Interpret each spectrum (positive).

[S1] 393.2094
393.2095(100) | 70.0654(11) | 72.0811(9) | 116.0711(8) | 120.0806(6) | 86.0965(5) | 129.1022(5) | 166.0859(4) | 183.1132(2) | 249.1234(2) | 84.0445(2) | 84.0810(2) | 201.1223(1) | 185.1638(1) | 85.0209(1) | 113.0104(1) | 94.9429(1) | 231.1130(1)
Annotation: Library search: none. Tentative formulas, best first: C14H29N6O7+ 0.17. By mass alone: 129.1022 C6H13N2O+, 120.0806 C8H10N+, 116.0711 C5H10NO2+, 86.0965 C5H12N+, 84.0810 C5H10N+, 84.0445 C4H6NO+, 72.0811 C4H10N+, 70.0654 C4H8N+. Commonly read as 120.0806 (phenylalanine immonium), 86.0965 (leucine or isoleucine immonium), 84.0445 (glutamate or glutamine fragment), though other structures fit. Elutes at 2.5 min.

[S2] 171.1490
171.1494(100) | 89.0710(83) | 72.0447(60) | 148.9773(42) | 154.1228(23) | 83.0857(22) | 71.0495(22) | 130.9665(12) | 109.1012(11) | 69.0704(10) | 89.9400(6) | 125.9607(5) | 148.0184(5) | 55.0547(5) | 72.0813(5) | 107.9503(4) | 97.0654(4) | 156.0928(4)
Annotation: Likely formula C9H18N2O ([M+H]+, ion C9H19N2O+). (p = 0.86). Elutes at 2.5 min.
Ranked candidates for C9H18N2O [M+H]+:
- 0.48 3-Cyclohexyl-1,1-dimethylurea, CN(C)C(=O)NC1CCCCC1
- 0.52 other
Peaks:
- m/z 55.0547 C4H7+ (C5H12N2O lost)
- m/z 69.0704 C5H9+ (C4H10N2O lost)
- m/z 71.0495 C4H7O+ (C5H12N2 lost)
- m/z 72.0447 C3H6NO+ (C6H13N lost)
- m/z 72.0813 C4H10N+ (C5H9NO lost)
- m/z 83.0857 C6H11+ (C3H8N2O lost)
- m/z 89.0710 C3H9N2O+ (C6H10 lost)
- m/z 97.0654 C6H9O+ (C3H10N2 lost)
- m/z 109.1012 C8H13+ (CH6N2O lost)
- m/z 154.1228 C9H16NO+ (NH3 lost)
- m/z 171.1494 precursor

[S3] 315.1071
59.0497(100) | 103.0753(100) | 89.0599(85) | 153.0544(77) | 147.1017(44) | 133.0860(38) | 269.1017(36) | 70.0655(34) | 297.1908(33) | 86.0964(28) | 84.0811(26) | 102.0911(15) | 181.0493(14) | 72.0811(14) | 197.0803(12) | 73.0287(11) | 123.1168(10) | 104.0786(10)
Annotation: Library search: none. No confident formula. Losses from the precursor: CH2O2 to 269.1017, C6H10O5 to 153.0544. By mass alone: 153.0544 C8H9O3+, 147.1017 C7H15O3+, 133.0860 C6H13O3+, 123.1168 C9H15+, 103.0753 C5H11O2+, 102.0911 C5H12NO+, 89.0599 C4H9O2+, 86.0964 C5H12N+, 84.0811 C5H10N+, 73.0287 C3H5O2+, 72.0811 C4H10N+, 70.0655 C4H8N+, 59.0497 C3H7O+. Commonly read as 133.0860 (polyethylene glycol unit), 89.0599 (polyethylene glycol unit), 86.0964 (leucine or isoleucine immonium), though other structures fit. Elutes at 2.4 min.

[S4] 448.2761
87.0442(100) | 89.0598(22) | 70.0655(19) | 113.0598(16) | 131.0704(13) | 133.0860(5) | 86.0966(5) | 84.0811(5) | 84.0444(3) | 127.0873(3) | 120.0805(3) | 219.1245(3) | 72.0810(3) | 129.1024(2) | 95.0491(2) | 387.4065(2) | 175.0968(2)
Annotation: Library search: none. No confident formula. By mass alone: 133.0860 C6H13O3+, 131.0704 C6H11O3+, 113.0598 C6H9O2+, 89.0598 C4H9O2+, 87.0442 C4H7O2+, 86.0966 C5H12N+, 70.0655 C4H8N+. Commonly read as 89.0598 (polyethylene glycol unit), 70.0655 (proline immonium), though other structures fit. Elutes at 2.5 min.

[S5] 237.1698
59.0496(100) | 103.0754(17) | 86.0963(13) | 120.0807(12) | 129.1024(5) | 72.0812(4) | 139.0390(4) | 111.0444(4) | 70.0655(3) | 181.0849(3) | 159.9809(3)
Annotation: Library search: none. No confident formula. By mass alone: 129.1024 C6H13N2O+, 120.0807 C8H10N+, 103.0754 C5H11O2+, 86.0963 C5H12N+, 59.0496 C3H7O+. Elutes at 2.5 min.

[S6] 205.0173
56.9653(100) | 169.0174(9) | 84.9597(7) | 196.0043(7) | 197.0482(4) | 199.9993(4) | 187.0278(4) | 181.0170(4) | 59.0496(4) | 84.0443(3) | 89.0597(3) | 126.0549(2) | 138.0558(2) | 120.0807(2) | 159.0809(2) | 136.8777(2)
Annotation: Reads as calcium adduct ion (CaC9H9O3+). (p = 0.87). Elutes at 2.4 min.

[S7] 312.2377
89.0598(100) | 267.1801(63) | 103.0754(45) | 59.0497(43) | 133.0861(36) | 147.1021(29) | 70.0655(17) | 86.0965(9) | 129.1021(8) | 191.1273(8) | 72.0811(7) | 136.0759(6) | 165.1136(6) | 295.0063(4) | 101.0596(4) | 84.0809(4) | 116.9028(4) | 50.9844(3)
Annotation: Likely formula C14H30O6 ([M+NH4]+, ion C14H34NO6+). A better scan would help confirm this. (p = 0.77). Elutes at 2.4 min.
Peaks:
- m/z 59.0497 C3H7O+
- m/z 89.0598 C4H9O2+
- m/z 101.0596 C5H9O2+
- m/z 103.0754 C5H11O2+
- m/z 133.0861 C6H13O3+ (C8H21NO3 lost)
- m/z 147.1021 C7H15O3+ (C7H19NO3 lost)
- m/z 267.1801 C12H27O6+ (C2H7N lost)

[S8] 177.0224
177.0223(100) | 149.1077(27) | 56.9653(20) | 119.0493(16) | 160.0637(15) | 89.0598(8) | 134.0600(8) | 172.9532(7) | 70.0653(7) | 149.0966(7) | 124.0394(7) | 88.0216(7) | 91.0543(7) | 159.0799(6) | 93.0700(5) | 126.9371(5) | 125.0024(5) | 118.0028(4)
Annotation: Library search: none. No confident formula. By mass alone: 89.0598 C4H9O2+. Commonly read as 89.0598 (polyethylene glycol unit), though other structures fit. Elutes at 2.5 min.

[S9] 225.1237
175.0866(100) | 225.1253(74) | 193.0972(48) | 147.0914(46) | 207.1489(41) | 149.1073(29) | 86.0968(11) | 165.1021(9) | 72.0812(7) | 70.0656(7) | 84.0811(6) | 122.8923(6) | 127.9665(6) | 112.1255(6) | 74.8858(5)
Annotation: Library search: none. Tentative formulas, best first: C11H17N2O3+ 0.50. The first would be C11H16N2O3 as [M+H]+. Assuming C11H17N2O3+: fragments: 193.0972 C10H13N2O2+, 175.0866 C10H11N2O+, 165.1021 C9H13N2O+, 149.1073 C9H13N2+, 147.0914 C9H11N2+, 86.0968 C5H12N+, 84.0811 C5H10N+, 72.0812 C4H10N+, 70.0656 C4H8N+. Losses from the precursor: CH4O to 193.0972. Elutes at 2.5 min.

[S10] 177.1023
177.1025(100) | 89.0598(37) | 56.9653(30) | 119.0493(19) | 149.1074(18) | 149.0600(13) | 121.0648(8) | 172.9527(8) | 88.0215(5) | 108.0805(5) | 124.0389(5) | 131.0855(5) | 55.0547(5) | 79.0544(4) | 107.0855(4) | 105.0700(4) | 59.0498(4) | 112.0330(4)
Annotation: Ion formula probably C10H13N2O+. A better scan would help confirm this. Elutes at 2.5 min.

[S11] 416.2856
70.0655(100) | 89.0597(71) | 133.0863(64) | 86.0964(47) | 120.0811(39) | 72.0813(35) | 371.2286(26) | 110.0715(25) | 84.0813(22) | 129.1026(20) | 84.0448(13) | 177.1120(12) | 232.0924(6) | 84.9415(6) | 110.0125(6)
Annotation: Ion formula probably C18H42NO9+. Class: Organooxygen compounds. A better scan would help confirm this. (p = 0.81). Elutes at 2.5 min.
Peaks:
- m/z 89.0597 C4H9O2+
- m/z 133.0863 C6H13O3+
- m/z 177.1120 C8H17O4+
- m/z 371.2286 C16H35O9+ (C2H7N lost)

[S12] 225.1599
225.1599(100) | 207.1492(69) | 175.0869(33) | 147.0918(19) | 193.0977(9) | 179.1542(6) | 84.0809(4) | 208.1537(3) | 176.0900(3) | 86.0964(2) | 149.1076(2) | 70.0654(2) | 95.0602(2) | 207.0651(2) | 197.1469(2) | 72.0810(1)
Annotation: Likely formula C12H20N2O2 ([M+H]+, ion C12H21N2O2+). (p = 0.75). Elutes at 2.5 min.
Peaks:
- m/z 84.0809 C5H10N+ (C7H11NO2 lost)
- m/z 147.0918 C9H11N2+ (C3H10O2 lost)
- m/z 179.1542 C11H19N2+ (CH2O2 lost)
- m/z 207.1492 C12H19N2O+ (H2O lost)
- m/z 225.1599 precursor

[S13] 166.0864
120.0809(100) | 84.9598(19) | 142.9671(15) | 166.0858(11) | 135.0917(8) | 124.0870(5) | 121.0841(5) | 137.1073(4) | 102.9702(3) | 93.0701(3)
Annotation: Likely Phenylalanine, NC(Cc1ccccc1)C(=O)O (C9H11NO2, [M+H]+). A better scan would help confirm this. (p = 0.74). Elutes at 2.5 min.
Ranked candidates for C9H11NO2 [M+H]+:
- 0.74 Phenylalanine, NC(Cc1ccccc1)C(=O)O
- 0.26 other
Peaks:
- m/z 120.0809 C8H10N+ phenylalanine immonium
- m/z 166.0858 precursor

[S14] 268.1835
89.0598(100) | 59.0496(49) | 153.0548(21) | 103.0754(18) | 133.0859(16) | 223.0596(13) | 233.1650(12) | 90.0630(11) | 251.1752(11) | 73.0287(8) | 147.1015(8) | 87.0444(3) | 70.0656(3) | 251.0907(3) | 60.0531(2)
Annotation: Likely formula C12H26O6 ([M+H]+, ion C12H27O6+). Class: Organooxygen compounds. What was isolated is the M+1 isotope of that ion. (p = 0.88). Elutes at 2.4 min.

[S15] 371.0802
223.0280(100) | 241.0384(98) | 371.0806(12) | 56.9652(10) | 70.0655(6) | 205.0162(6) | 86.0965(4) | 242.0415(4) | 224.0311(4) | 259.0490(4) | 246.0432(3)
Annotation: Likely metal adduct ion. (p = 0.79). Elutes at 2.4 min.

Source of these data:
Organism or sample type: Homo sapiens
MS platform: Q Exactive
Sample: time: 16:00 h; extract: 80% methanol; material: saliva
Dataset: SEED - Saliva Dataset
